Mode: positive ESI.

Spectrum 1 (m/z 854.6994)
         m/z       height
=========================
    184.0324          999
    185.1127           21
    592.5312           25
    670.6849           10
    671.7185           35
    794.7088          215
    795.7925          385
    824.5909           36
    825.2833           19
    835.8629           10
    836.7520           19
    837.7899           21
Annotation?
Best ion formula, uncertain: C50H97NO7P+. This scan alone may not settle the call. It comes off at 1451 s.

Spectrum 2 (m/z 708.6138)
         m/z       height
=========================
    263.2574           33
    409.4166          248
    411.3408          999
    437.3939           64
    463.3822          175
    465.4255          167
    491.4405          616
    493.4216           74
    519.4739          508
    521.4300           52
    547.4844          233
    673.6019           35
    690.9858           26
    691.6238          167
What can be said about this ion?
Best ion formula, uncertain: C43H82NO6+. This scan alone may not settle the call. Much of the strong signal is not assigned to this ion. It comes off at 1480 s.

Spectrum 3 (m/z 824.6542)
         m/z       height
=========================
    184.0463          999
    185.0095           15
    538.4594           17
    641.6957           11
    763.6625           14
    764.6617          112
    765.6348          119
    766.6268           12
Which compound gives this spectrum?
Best ion formula, uncertain: C48H91NO7P+. It comes off at 1379 s.

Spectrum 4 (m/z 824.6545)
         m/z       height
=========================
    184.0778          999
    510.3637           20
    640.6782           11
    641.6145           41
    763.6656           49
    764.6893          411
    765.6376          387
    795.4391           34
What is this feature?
Best ion formula, uncertain: C48H91NO7P+. Much of the strong signal is not assigned to this ion. It comes off at 1360 s.

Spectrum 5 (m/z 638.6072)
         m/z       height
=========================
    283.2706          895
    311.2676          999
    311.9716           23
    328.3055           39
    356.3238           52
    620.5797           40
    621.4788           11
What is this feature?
Best ion formula, uncertain: C40H80NO4+. This scan alone may not settle the call. Much of the strong signal is not assigned to this ion. It comes off at 1434 s.

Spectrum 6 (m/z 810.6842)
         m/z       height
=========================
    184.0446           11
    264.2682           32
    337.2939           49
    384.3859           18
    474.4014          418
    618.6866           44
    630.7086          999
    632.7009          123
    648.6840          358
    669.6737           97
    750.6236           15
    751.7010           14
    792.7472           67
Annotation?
Ion formula C48H92NO8+; adduct and structure open. This scan alone may not settle the call. It comes off at 1454 s.

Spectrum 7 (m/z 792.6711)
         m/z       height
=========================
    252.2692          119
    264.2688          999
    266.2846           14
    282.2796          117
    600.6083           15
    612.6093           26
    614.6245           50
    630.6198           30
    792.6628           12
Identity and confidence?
Probably HexCer 42:2;O2, C48H91NO8, as [M+H-H2O]+. (p = 0.82). It comes off at 1411 s.
Peak formulas, by exact mass: 252.2692 = C17H34N+; 264.2688 = C18H34N+; 282.2796 = C18H36NO+; 614.6245 = C42H80NO+ (C6H10O6 lost); 792.6628 = C48H90NO7+ (precursor)

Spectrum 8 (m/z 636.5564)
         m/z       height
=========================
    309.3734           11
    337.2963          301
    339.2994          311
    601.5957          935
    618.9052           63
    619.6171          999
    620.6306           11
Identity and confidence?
Best ion formula, uncertain: C39H74NO5+. This scan alone may not settle the call. Much of the strong signal is not assigned to this ion. It comes off at 1359 s.

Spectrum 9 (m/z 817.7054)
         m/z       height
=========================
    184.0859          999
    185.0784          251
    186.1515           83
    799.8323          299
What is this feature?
Best ion formula, uncertain: C47H96N2O6P+. The selected precursor is its M+2 isotope peak. (p = 0.58). It comes off at 1455 s.

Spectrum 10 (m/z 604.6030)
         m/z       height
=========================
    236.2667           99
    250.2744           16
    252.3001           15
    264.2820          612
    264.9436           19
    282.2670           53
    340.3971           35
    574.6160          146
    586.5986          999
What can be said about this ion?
Ion formula C40H78NO2+; adduct and structure open. This scan alone may not settle the call. It comes off at 1473 s.

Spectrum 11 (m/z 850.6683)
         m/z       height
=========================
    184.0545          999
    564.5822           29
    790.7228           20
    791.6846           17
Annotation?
Best ion formula, uncertain: C50H93NO7P+. This scan alone may not settle the call. Much of the strong signal is not assigned to this ion. It comes off at 1376 s.

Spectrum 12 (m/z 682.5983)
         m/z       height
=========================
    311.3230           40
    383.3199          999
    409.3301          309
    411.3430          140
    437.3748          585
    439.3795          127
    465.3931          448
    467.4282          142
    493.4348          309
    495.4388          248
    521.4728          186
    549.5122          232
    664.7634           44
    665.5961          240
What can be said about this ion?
Ion formula C41H80NO6+; adduct and structure open. It comes off at 1479 s.

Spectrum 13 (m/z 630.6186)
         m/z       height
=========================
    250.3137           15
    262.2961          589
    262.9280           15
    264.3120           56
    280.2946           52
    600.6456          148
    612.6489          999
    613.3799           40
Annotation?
Ion formula C42H80NO2+; adduct and structure open. This scan alone may not settle the call. Much of the strong signal is not assigned to this ion. It comes off at 1478 s.

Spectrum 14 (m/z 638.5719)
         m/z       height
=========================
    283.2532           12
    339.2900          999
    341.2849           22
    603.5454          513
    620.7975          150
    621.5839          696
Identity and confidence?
Best ion formula, uncertain: C39H76NO5+. It comes off at 1405 s.

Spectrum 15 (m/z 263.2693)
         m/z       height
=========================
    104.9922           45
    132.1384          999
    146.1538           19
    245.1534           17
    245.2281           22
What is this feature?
Best ion formula, uncertain: C14H35N2O2+. (p = 0.74). It comes off at 1477 s.
Peak formulas, by exact mass: 132.1384 = C7H18NO+ (C7H17NO lost)

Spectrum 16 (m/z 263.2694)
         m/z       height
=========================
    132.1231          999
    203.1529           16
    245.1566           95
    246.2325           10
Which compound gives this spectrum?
Best ion formula, uncertain: C14H35N2O2+. This scan alone may not settle the call. Much of the strong signal is not assigned to this ion. It comes off at 1487 s.

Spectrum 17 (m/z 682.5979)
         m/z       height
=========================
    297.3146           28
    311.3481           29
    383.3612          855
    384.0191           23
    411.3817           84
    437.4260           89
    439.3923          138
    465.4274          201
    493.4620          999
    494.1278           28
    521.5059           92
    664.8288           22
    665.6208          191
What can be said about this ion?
Ion formula C41H80NO6+; adduct and structure open. This scan alone may not settle the call. It comes off at 1471 s.

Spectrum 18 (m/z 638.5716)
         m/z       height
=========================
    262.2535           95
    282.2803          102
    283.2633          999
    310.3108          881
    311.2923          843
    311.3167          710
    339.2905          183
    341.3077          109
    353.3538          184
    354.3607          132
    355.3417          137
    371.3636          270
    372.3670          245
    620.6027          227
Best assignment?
Ion formula C39H76NO5+; adduct and structure open. It comes off at 1413 s.

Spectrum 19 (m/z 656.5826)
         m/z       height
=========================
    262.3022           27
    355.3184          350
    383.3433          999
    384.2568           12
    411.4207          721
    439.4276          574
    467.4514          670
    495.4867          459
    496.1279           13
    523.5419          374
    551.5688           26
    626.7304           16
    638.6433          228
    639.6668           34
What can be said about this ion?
Best ion formula, uncertain: C39H78NO6+. It comes off at 1476 s.

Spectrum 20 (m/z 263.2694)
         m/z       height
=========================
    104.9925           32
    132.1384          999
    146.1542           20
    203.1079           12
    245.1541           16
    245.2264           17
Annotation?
Best ion formula, uncertain: C14H35N2O2+. (p = 0.74). It comes off at 1487 s.
Peak formulas, by exact mass: 132.1384 = C7H18NO+ (C7H17NO lost)

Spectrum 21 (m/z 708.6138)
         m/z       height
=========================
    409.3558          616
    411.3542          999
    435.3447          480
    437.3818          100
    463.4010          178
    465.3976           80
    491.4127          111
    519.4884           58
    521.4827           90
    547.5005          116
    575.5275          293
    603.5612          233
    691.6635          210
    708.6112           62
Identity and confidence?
Best ion formula, uncertain: C43H82NO6+. It comes off at 1490 s.

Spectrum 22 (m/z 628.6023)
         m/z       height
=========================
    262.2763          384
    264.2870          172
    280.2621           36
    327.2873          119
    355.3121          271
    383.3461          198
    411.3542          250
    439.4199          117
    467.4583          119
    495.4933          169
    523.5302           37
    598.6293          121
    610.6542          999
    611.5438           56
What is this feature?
Ion formula C42H78NO2+; adduct and structure open. This scan alone may not settle the call. Much of the strong signal is not assigned to this ion. It comes off at 1424 s.

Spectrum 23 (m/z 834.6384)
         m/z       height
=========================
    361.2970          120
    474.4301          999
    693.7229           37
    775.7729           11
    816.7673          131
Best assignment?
Ion formula C49H89NO7P+; adduct and structure open. Class: Glycerophospholipids. This scan alone may not settle the call. (p = 0.91). It comes off at 1442 s.
Peak formulas, by exact mass: 361.2970 = C23H39NO2+•; 474.4301 = C31H56NO2+

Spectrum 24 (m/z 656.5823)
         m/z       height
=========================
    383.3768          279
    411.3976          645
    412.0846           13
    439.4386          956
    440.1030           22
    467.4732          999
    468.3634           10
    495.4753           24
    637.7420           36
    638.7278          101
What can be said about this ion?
Best ion formula, uncertain: C39H78NO6+. It comes off at 1466 s.

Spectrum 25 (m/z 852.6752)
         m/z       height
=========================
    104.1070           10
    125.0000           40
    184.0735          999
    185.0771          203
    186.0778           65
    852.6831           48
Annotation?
Probably PC O-42:5, C50H92NO7P, as [M+H]+. The selected precursor is its M+2 isotope peak. (p = 0.74). It comes off at 1378 s.

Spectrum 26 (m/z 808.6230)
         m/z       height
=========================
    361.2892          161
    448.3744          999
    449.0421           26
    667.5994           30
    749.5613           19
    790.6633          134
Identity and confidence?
Ion formula C47H87NO7P+; adduct and structure open. This scan alone may not settle the call. It comes off at 1445 s.

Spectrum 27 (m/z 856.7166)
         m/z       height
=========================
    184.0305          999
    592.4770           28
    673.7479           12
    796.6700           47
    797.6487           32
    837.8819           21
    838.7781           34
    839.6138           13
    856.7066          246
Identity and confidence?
Probably PC O-42:2, C50H98NO7P, as [M+H]+. This scan alone may not settle the call. (p = 0.75). It comes off at 1485 s.

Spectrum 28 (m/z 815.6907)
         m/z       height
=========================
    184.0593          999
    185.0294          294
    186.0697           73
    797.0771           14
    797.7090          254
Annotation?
Best ion formula, uncertain: C47H94N2O6P+. The selected precursor is its M+2 isotope peak. It comes off at 1406 s.

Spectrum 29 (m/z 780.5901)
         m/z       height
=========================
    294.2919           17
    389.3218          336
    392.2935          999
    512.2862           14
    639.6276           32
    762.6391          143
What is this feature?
Best ion formula, uncertain: C45H83NO7P+. (p = 0.82). It comes off at 1369 s.
Peak formulas, by exact mass: 389.3218 = C29H41+

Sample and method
Source: Homo sapiens
MS platform: LTQ Velos ETD
Study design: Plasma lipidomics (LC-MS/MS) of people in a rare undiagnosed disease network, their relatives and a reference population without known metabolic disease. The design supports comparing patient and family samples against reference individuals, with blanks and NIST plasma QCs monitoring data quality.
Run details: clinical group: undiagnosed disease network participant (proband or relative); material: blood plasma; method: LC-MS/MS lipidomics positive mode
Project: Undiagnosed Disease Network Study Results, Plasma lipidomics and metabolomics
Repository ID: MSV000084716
